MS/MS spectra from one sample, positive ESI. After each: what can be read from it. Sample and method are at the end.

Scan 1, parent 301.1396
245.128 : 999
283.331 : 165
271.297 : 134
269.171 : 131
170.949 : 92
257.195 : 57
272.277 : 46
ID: Tentative composition C16H22NaO4+. This ion alone may not settle the call. Much of the strong signal is not assigned to this ion. RT = 716 s

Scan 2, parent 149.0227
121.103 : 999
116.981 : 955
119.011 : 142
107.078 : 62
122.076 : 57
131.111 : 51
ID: Mass differences fit CH2O to 119.011. Tentative composition C8H5O3+. May be an in-source fragment. Much of the strong signal is not assigned to this ion. RT = 716 s

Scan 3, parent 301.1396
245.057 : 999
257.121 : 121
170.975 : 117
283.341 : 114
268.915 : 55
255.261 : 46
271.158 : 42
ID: Composition C16H22NaO4+; not identified further. This ion alone may not settle the call. Much of the strong signal is not assigned to this ion. RT = 717 s

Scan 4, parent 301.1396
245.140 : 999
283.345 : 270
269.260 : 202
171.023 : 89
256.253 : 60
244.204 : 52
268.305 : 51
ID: Composition C16H22NaO4+; not identified further. This ion alone may not settle the call. Much of the strong signal is not assigned to this ion. RT = 719 s

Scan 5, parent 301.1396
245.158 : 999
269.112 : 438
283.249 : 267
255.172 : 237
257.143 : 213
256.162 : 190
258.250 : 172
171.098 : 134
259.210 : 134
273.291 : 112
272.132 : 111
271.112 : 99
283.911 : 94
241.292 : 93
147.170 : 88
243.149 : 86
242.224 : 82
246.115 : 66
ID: Mass differences fit CH4O to 269.112. Composition C16H22NaO4+; not identified further. This ion alone may not settle the call. Much of the strong signal is not assigned to this ion. RT = 721 s

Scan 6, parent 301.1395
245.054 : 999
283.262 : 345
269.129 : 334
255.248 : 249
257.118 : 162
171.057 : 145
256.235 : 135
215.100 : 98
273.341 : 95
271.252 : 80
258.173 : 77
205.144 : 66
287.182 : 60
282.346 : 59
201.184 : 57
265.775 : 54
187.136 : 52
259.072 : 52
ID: Tentative composition C16H22NaO4+. This ion alone may not settle the call. Much of the strong signal is not assigned to this ion. RT = 721 s

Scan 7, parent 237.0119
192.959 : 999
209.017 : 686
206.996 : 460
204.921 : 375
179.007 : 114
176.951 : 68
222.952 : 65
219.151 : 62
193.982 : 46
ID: Likely inorganic or metal-containing ion. A better scan would help confirm this. RT = 722 s

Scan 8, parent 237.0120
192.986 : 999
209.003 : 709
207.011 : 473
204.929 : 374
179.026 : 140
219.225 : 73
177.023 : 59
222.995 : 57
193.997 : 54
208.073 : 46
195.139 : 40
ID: Likely inorganic or metal-containing ion. A better scan would help confirm this. RT = 723 s

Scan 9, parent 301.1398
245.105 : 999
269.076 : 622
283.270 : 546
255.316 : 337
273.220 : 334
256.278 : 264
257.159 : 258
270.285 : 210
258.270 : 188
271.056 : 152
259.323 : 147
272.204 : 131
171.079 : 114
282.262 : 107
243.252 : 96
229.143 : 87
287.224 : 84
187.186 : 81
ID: Tentative composition C16H22NaO4+. This ion alone may not settle the call. Much of the strong signal is not assigned to this ion. RT = 723 s

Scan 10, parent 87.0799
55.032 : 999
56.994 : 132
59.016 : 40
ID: Tentative composition C5H11O+. A better scan would help confirm this. Much of the strong signal is not assigned to this ion. RT = 723 s

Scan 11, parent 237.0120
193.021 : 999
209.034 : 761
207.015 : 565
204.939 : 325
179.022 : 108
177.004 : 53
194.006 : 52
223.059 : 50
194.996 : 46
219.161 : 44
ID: Likely inorganic or metal-containing ion. A better scan would help confirm this. RT = 725 s

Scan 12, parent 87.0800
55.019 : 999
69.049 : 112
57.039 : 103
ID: Tentative composition C5H11O+. A better scan would help confirm this. Much of the strong signal is not assigned to this ion. RT = 725 s

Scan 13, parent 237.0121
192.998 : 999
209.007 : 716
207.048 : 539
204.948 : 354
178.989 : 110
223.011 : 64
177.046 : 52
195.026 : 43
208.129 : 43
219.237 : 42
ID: Likely inorganic or metal-containing ion. A better scan would help confirm this. RT = 725 s

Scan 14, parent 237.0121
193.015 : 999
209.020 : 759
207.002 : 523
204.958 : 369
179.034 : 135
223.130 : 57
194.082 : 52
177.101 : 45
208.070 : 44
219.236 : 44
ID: Likely inorganic or metal-containing ion. A better scan would help confirm this. RT = 726 s

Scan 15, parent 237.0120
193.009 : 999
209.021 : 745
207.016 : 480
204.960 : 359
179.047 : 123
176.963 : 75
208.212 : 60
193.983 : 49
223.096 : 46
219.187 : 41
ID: Likely inorganic or metal-containing ion. A better scan would help confirm this. RT = 727 s

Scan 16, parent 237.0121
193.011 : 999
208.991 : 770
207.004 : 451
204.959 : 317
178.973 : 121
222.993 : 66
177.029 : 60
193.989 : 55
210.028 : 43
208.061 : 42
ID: Likely inorganic or metal-containing ion. A better scan would help confirm this. RT = 728 s

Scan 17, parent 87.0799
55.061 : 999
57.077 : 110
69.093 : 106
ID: Composition C5H11O+; not identified further. A better scan would help confirm this. Much of the strong signal is not assigned to this ion. RT = 730 s

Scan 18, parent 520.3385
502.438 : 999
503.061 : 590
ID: Tentative composition C26H51NO7P+. A better scan would help confirm this. Much of the strong signal is not assigned to this ion. RT = 731 s

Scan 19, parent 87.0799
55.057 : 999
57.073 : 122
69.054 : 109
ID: Tentative composition C5H11O+. A better scan would help confirm this. Much of the strong signal is not assigned to this ion. RT = 735 s

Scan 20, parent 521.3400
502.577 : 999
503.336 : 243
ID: Tentative composition C26H51NO7P+. What was isolated is the M+1 isotope of that ion. RT = 736 s

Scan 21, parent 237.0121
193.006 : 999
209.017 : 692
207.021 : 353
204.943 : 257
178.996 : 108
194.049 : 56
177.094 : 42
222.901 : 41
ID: Likely inorganic or metal-containing ion. A better scan would help confirm this. RT = 738 s

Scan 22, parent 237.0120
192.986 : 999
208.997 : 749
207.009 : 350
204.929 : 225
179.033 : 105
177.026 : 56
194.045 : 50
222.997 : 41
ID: Likely inorganic or metal-containing ion. A better scan would help confirm this. RT = 739 s

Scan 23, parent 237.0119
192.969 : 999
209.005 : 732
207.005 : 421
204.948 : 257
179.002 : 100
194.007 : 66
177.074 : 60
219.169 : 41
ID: Likely inorganic or metal-containing ion. A better scan would help confirm this. RT = 740 s

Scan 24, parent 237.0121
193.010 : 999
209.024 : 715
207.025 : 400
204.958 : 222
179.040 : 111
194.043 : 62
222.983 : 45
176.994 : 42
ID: Likely inorganic or metal-containing ion. A better scan would help confirm this. RT = 741 s

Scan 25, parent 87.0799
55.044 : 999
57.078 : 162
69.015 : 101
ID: Composition C5H11O+; not identified further. A better scan would help confirm this. Much of the strong signal is not assigned to this ion. RT = 742 s

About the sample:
Mass spectrometer: LTQ Orbitrap Velos (Thermo Scientific)
Sample: run type: pooled QC
Study: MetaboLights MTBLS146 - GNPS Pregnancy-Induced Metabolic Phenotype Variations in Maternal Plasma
